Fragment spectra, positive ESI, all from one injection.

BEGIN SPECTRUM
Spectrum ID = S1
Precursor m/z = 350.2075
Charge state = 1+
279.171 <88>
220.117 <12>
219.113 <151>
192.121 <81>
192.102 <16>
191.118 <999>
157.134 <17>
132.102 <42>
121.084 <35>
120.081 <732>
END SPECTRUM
Tentatively Ala-Phe-Leu, CC(C)CC(NC(=O)C(Cc1ccccc1)NC(=O)C(C)N)C(=O)O or a related isomer (C18H27N3O4, [M+H]+). tR 2.9 min.
Peak formulas, by exact mass: 132.102: C6H14NO2+; 191.118: C11H15N2O+; 219.113: C12H15N2O2+; 279.171: C15H23N2O3+
Ranked candidates for C18H27N3O4 [M+H]+: 0.11 Ala-Phe-Leu, CC(C)CC(NC(=O)C(Cc1ccccc1)NC(=O)C(C)N)C(=O)O; 0.06 Ala-Phe-Ile, CCC(C)C(NC(=O)C(Cc1ccccc1)NC(=O)C(C)N)C(=O)O; 0.83 none of these

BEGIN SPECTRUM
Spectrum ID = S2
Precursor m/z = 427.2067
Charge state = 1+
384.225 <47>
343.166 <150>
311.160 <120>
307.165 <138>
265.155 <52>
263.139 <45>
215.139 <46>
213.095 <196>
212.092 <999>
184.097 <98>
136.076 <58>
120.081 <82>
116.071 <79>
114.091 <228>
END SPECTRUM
C20H31N2O8+; most likely C20H30N2O8 as [M+H]+. No structure assigned. tR 2.9 min.
Peak formulas, by exact mass: 114.091: C6H12NO+; 116.071: C5H10NO2+; 136.076: C8H10NO+; 184.097: C9H14NO3+; 212.092: C10H14NO4+; 215.139: C10H19N2O3+; 263.139: C14H19N2O3+; 265.155: C14H21N2O3+; 307.165: C16H23N2O4+; 311.160: C15H23N2O5+; 343.166: C19H23N2O4+

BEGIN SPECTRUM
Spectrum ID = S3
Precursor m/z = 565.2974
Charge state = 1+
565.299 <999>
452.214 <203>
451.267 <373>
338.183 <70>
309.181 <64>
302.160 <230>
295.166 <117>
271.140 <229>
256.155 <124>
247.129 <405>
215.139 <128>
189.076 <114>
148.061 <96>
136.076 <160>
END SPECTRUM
C26H41N6O8+; most likely C26H40N6O8 as [M+H]+. No structure assigned. tR 2.9 min.
Peak formulas, by exact mass: 136.076: C8H10NO+; 148.061: C5H10NO4+; 189.076: C8H13O5+; 215.139: C10H19N2O3+; 247.129: C10H19N2O5+; 256.155: C13H22NO4+; 271.140: C11H19N4O4+; 295.166: C15H23N2O4+; 338.183: C15H24N5O4+; 451.267: C21H35N6O5+; 452.214: C20H30N5O7+; 565.299: C26H41N6O8+ precursor

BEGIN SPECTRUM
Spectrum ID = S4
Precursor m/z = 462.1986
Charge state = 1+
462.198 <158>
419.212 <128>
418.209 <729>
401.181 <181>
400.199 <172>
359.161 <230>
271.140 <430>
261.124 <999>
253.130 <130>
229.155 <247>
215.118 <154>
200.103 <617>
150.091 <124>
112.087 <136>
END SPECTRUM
Neutral losses: CO2 to 418.209. Small ions: 150.091 C9H12NO+, 112.087 C5H10N3+. Tentative formulas, best first: C21H28N5O7+, score 0.32. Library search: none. tR 2.7 min.

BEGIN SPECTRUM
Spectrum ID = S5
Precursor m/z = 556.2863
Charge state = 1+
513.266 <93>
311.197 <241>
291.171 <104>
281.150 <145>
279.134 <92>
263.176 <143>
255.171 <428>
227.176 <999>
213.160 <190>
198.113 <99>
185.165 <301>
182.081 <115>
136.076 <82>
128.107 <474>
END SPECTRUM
Small ions: 136.076 C8H10NO+, 128.107 C7H14NO+. Tentative formulas, best first: C26H42N3O10+, score 0.22. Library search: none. tR 2.9 min.

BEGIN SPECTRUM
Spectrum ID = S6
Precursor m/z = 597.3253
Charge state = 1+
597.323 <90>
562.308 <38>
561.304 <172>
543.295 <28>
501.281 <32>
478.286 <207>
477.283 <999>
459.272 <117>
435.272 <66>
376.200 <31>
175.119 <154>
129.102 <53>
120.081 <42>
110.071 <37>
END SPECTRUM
Neutral losses: 2 H2O to 561.304. Formula: undetermined. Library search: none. tR 2.7 min.

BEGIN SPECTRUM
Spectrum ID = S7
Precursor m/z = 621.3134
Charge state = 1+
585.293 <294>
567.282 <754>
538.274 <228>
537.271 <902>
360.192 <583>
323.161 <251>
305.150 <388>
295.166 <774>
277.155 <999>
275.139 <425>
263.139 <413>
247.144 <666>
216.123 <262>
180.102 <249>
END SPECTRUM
Neutral losses: 2 H2O to 585.293, 3 H2O to 567.282. Tentative formulas, best first: C30H45N4O10+, score 0.13. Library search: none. tR 2.8 min.

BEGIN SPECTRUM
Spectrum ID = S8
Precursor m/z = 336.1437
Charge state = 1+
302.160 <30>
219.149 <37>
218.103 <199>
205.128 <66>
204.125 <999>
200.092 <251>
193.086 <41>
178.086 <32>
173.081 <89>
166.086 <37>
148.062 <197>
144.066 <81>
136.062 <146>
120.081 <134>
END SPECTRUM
Small ions: 148.062 C6H6N5+, 144.066 C6H10NO3+, 136.062 C5H6N5+. Formula: undetermined. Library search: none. tR 2.8 min.

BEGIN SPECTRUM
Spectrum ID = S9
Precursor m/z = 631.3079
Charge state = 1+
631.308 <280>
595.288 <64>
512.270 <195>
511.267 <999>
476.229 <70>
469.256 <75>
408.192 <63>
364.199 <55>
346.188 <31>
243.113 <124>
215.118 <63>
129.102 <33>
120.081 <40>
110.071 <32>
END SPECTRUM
Tentative composition C30H43N6O9+. tR 2.9 min.
Peak formulas, by exact mass: 215.118: C13H15N2O+; 243.113: C14H15N2O2+; 364.199: C17H26N5O4+; 408.192: C23H26N3O4+; 469.256: C24H33N6O4+; 476.229: C25H34NO8+; 595.288: C30H39N6O7+; 631.308: C30H43N6O9+ precursor

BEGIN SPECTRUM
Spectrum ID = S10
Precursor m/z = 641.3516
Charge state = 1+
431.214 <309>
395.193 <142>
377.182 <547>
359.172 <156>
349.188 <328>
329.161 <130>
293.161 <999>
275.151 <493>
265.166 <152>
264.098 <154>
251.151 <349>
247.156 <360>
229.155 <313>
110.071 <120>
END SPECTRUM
C29H49N6O10+; most likely C29H48N6O10 as [M+H]+. No structure assigned. This scan alone may not settle the call. tR 2.7 min.
Peak formulas, by exact mass: 110.071: C5H8N3+; 229.155: C11H21N2O3+; 247.156: C13H19N4O+; 251.151: C12H19N4O2+; 264.098: C12H14N3O4+; 265.166: C13H21N4O2+; 275.151: C14H19N4O2+; 293.161: C14H21N4O3+; 349.188: C17H25N4O4+; 359.172: C18H23N4O4+; 431.214: C18H31N4O8+

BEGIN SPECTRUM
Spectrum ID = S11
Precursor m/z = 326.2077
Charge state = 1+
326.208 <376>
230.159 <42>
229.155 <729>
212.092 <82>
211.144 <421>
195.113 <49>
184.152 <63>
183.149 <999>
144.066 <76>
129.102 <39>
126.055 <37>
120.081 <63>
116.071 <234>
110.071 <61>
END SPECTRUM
Tentatively Pro-Pro-Ile, CCC(C)C(NC(=O)C1CCCN1C(=O)C1CCCN1)C(=O)O or a related isomer (C16H27N3O4, [M+H]+). Class: Polypeptides. tR 2.8 min.
Peak formulas, by exact mass: 110.071: C5H8N3+; 116.071: C5H10NO2+; 144.066: C6H10NO3+; 183.149: C10H19N2O+; 195.113: C10H15N2O2+; 211.144: C11H19N2O2+; 212.092: C10H14NO4+; 229.155: C11H21N2O3+; 326.208: C16H28N3O4+ precursor
Ranked candidates for C16H27N3O4 [M+H]+: 0.20 Pro-Ile-Pro, CCC(C)C(NC(=O)C1CCCN1)C(=O)N1CCCC1C(=O)O; 0.11 Pro-Pro-Ile, CCC(C)C(NC(=O)C1CCCN1C(=O)C1CCCN1)C(=O)O; 0.08 Pro-Leu-Pro, CC(C)CC(NC(=O)C1CCCN1)C(=O)N1CCCC1C(=O)O; 0.05 Pro-Pro-Leu, CC(C)CC(NC(=O)C1CCCN1C(=O)C1CCCN1)C(=O)O; 0.56 none of these

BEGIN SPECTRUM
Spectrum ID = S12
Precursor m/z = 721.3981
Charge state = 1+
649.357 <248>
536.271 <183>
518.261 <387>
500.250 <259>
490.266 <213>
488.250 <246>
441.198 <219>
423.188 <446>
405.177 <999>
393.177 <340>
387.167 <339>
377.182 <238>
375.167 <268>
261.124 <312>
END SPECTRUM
Formula: undetermined. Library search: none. tR 2.9 min.

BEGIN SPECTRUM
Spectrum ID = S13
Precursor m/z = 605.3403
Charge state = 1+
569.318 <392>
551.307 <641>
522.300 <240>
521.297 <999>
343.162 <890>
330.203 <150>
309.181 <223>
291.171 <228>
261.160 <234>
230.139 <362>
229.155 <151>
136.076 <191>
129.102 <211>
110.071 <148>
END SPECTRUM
Neutral losses: 3 H2O to 551.307. Small ions: 136.076 C8H10NO+, 110.071 C5H8N3+. Possible markers: 136.076 (tyrosine immonium). Tentative formulas, best first: C28H53N4O6S2+, score 0.13. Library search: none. tR 2.8 min.

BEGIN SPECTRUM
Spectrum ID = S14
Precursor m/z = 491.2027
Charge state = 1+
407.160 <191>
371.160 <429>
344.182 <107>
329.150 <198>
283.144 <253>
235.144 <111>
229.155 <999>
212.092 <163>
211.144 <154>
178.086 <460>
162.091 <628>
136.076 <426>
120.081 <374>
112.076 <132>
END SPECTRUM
C24H31N2O9+; most likely C24H30N2O9 as [M+H]+. No structure assigned. tR 2.8 min.
Peak formulas, by exact mass: 112.076: C6H10NO+; 136.076: C8H10NO+; 162.091: C10H12NO+; 178.086: C10H12NO2+; 211.144: C11H19N2O2+; 212.092: C10H14NO4+; 229.155: C11H21N2O3+; 235.144: C13H19N2O2+; 283.144: C17H19N2O2+; 329.150: C18H21N2O4+; 371.160: C20H23N2O5+; 407.160: C23H23N2O5+

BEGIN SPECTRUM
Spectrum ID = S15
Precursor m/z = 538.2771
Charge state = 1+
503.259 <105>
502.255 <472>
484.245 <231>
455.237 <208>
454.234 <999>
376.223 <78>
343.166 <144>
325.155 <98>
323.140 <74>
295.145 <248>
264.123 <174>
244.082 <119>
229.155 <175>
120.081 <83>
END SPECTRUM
Neutral losses: 2 H2O to 502.255, 3 H2O to 484.245. Formula: undetermined. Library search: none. tR 2.9 min.

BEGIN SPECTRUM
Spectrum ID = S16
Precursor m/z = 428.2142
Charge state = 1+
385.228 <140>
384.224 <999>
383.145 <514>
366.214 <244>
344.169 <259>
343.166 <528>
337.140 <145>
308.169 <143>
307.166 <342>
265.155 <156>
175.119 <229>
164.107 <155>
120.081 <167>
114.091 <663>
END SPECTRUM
Neutral losses: CO2 to 384.224. Small ions: 164.107 C10H14NO+, 114.091 C6H12NO+. Formula: undetermined. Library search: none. tR 2.8 min.

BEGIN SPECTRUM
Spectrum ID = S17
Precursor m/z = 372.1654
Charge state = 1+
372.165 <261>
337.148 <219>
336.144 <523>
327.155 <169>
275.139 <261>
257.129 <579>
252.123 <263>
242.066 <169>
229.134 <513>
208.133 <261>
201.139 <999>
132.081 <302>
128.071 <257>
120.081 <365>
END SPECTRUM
C17H26NO8+; most likely C17H25NO8 as [M+H]+. No structure assigned. tR 2.9 min.
Peak formulas, by exact mass: 128.071: C6H10NO2+; 132.081: C9H10N+; 208.133: C12H18NO2+; 242.066: C10H12NO6+; 252.123: C13H18NO4+; 336.144: C17H22NO6+; 372.165: C17H26NO8+ precursor

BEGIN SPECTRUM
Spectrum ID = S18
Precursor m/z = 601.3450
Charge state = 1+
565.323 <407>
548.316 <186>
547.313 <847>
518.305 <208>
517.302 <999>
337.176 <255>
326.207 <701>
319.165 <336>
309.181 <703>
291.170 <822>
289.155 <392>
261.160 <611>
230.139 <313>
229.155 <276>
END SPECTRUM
C28H49N4O10+; most likely C28H48N4O10 as [M+H]+. No structure assigned. tR 2.8 min.
Peak formulas, by exact mass: 229.155: C11H21N2O3+; 230.139: C11H20NO4+; 261.160: C15H21N2O2+; 289.155: C16H21N2O3+; 291.170: C16H23N2O3+; 309.181: C16H25N2O4+; 319.165: C17H23N2O4+; 326.207: C16H28N3O4+; 337.176: C17H25N2O5+; 547.313: C28H43N4O7+; 565.323: C28H45N4O8+

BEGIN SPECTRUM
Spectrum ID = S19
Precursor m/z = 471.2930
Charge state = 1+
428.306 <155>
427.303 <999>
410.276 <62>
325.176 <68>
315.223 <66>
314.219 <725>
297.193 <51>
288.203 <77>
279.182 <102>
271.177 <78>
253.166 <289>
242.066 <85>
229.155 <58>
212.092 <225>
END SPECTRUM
Neutral losses: CO2 to 427.303. Formula: undetermined. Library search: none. tR 2.8 min.

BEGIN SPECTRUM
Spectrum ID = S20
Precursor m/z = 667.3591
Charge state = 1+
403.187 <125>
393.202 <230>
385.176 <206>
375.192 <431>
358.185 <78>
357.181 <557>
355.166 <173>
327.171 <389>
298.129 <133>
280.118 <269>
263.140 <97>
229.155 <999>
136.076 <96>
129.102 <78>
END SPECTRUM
Small ions: 136.076 C8H10NO+. Tentative formulas, best first: C37H51N2O9+, score 0.21. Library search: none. tR 2.9 min.

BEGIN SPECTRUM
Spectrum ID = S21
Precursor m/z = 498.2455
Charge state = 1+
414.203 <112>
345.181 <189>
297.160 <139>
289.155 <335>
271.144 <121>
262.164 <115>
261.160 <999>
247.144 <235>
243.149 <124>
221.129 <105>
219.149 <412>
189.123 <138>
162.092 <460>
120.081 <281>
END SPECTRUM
C23H36N3O9+; most likely C23H35N3O9 as [M+H]+. No structure assigned. tR 2.8 min.
Peak formulas, by exact mass: 162.092: C10H12NO+; 189.123: C8H17N2O3+; 219.149: C13H19N2O+; 221.129: C12H17N2O2+; 243.149: C15H19N2O+; 247.144: C14H19N2O2+; 261.160: C15H21N2O2+; 271.144: C16H19N2O2+; 289.155: C16H21N2O3+; 345.181: C19H25N2O4+; 414.203: C22H28N3O5+

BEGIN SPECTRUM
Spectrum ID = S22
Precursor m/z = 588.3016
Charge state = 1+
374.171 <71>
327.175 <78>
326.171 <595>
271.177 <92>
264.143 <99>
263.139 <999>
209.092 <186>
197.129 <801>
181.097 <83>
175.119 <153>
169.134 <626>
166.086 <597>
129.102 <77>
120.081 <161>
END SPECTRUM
[M+H]+ of C29H41N5O8; probably CC(C)C(NC(=O)C1CCCN1)C(=O)NC(CCC(=O)O)C(=O)N1CCCC1C(=O)NC(Cc1ccccc1)C(=O)O or a near isomer. Class: Polypeptides. tR 2.8 min.
Peak formulas, by exact mass: 166.086: C9H12NO2+; 169.134: C9H17N2O+; 175.119: C6H15N4O2+; 181.097: C9H13N2O2+; 197.129: C10H17N2O2+; 209.092: C10H13N2O3+; 263.139: C14H19N2O3+; 271.177: C12H23N4O3+; 326.171: C15H24N3O5+; 374.171: C19H24N3O5+
Ranked candidates for C29H41N5O8 [M+H]+: 0.79 CC(C)C(NC(=O)C1CCCN1)C(=O)NC(CCC(=O)O)C(=O)N1CCCC1C(=O)NC(Cc1ccccc1)C(=O)O; 0.21 none of these

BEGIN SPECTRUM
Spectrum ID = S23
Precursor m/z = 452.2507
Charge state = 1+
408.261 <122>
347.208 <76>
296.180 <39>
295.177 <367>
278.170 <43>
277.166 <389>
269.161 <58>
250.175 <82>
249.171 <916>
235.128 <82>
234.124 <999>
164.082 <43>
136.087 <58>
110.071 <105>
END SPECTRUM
Tentative composition C21H34N5O6+. tR 2.8 min.
Peak formulas, by exact mass: 110.071: C5H8N3+; 136.087: C7H10N3+; 164.082: C8H10N3O+; 234.124: C12H16N3O2+; 249.171: C13H21N4O+; 269.161: C12H21N4O3+; 277.166: C14H21N4O2+; 295.177: C14H23N4O3+; 347.208: C18H27N4O3+; 408.261: C20H34N5O4+

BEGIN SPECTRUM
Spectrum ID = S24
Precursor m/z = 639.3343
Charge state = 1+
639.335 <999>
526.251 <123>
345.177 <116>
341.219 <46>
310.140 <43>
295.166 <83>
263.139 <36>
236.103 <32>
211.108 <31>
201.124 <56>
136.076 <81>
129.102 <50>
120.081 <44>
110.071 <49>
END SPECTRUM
Tentative composition C27H48N6NaO10+. This scan alone may not settle the call. tR 2.8 min.
Peak formulas, by exact mass: 110.071: C5H8N3+; 136.076: C8H10NO+; 201.124: C9H17N2O3+; 211.108: C10H15N2O3+; 236.103: C11H14N3O3+; 263.139: C14H19N2O3+; 310.140: C14H20N3O5+; 639.335: C27H48N6NaO10+ precursor

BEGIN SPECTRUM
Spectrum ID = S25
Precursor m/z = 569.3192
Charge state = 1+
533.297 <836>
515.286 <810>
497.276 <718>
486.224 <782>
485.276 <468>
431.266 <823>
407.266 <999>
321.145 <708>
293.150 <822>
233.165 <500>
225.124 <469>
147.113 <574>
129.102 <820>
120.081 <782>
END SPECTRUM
C27H45N4O9+; most likely C27H44N4O9 as [M+H]+. No structure assigned. tR 2.8 min.
Peak formulas, by exact mass: 147.113: C6H15N2O2+; 225.124: C11H17N2O3+; 233.165: C14H21N2O+; 293.150: C15H21N2O4+; 321.145: C16H21N2O5+; 407.266: C21H35N4O4+; 515.286: C27H39N4O6+; 533.297: C27H41N4O7+

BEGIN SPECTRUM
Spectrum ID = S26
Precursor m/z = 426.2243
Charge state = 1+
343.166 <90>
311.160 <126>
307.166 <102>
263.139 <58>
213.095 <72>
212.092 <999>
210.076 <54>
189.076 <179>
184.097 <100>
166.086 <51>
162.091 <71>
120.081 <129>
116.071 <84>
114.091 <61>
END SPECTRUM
Tentative composition C20H32N3O7+. This ion alone may not settle the call. tR 2.9 min.
Peak formulas, by exact mass: 114.091: C6H12NO+; 116.071: C5H10NO2+; 162.091: C10H12NO+; 166.086: C9H12NO2+; 184.097: C9H14NO3+; 189.076: C8H13O5+; 210.076: C10H12NO4+; 212.092: C10H14NO4+; 263.139: C14H19N2O3+; 307.166: C16H23N2O4+; 311.160: C15H23N2O5+; 343.166: C19H23N2O4+

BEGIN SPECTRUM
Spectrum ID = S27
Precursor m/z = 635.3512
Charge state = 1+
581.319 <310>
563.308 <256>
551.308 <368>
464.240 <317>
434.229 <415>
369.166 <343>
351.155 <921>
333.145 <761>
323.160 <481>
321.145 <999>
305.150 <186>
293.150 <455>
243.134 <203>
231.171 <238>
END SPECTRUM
Neutral losses: 3 H2O to 581.319. Formula: undetermined. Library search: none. tR 2.9 min.

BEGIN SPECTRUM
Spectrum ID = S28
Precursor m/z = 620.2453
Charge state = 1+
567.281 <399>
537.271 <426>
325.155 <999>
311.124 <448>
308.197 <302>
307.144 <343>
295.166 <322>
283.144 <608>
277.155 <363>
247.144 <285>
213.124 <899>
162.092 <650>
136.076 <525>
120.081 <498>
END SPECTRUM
Small ions: 136.076 C8H10NO+. Possible markers: 136.076 (tyrosine immonium). Tentative formulas, best first: C29H38N3O12+, score 0.18. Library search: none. tR 2.7 min.

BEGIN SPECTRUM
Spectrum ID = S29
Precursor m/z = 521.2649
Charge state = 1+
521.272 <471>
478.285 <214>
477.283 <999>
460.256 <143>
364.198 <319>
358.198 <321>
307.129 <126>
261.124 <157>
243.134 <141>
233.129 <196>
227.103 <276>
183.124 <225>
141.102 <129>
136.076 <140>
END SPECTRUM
Small ions: 141.102 C7H13N2O+, 136.076 C8H10NO+. Formula: undetermined. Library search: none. tR 2.8 min.

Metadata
Sample origin: Niastella sp. CF465
Acquired on: Q Exactive
Preparation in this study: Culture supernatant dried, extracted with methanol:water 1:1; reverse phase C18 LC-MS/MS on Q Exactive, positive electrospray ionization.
Strain: Niastella sp. CF465
Extract: methanol-water (1:1)
Method: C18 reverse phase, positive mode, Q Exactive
Material: culture supernatant
Medium: R2A
Title: Populus trees 153 microbial isolates
